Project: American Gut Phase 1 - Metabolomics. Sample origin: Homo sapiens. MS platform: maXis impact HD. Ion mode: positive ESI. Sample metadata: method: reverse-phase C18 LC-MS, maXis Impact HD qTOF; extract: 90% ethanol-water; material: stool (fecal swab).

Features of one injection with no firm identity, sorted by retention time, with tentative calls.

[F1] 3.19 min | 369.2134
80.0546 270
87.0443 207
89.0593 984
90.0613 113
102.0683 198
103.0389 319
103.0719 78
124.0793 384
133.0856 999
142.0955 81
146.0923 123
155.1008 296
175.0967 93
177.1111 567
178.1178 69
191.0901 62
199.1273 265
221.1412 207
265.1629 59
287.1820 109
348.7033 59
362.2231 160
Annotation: Reads as magnesium adduct ion (MgC15H36NO5Cl+). Confidence 0.52.

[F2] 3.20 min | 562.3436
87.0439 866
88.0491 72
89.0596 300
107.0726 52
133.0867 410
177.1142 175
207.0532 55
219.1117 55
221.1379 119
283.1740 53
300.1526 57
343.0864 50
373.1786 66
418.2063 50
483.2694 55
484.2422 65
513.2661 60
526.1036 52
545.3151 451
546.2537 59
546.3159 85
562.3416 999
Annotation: Best ion formula, uncertain: C24H52NO13+. Confidence 0.88.
Peak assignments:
  m/z 87.0439 C4H7O2+
  m/z 89.0596 C4H9O2+
  m/z 221.1379 C10H21O5+
  m/z 283.1740 C12H27O7+
  m/z 545.3151 C24H49O13+ (loss of NH3)
  m/z 562.3416 C24H52NO13+ precursor
Possible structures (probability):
  0.06 O=CCOCCOCCOCCOCCOCCOCCOCCOCCOCCOCCOCCO as [M+NH4]+
  0.03 NC(O)COCCOCCOCCOCCOCCOCCOCCOCCOCCOCCOCCO as [M+H]+
  0.03 NOCCOCCOCCOCCOCCOCCOCCOCCOCCOCCOCCOCCO as [M+H]+
  0.88 something else

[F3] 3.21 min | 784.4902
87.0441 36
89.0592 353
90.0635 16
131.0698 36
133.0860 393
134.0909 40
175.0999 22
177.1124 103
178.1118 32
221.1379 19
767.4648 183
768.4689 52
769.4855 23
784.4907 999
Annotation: [M+NH4]+ of C34H70O18, probably HO-PEG17-OH, OCCOCCOCCOCCOCCOCCOCCOCCOCCOCCOCCOCCOCCOCCOCCOCCOCCO. Confidence 0.80.
Peak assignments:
  m/z 87.0441 C4H7O2+
  m/z 89.0592 C4H9O2+ (piece *CCOCCO)
  m/z 131.0698 C6H11O3+
  m/z 221.1379 C10H21O5+ (piece *CCOCCOCCOCCOCCO)
  m/z 767.4648 C34H71O18+ (loss of NH3)
  m/z 784.4907 C34H74NO18+ precursor
Possible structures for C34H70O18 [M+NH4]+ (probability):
  0.80 HO-PEG17-OH, OCCOCCOCCOCCOCCOCCOCCOCCOCCOCCOCCOCCOCCOCCOCCOCCOCCO
  0.20 something else
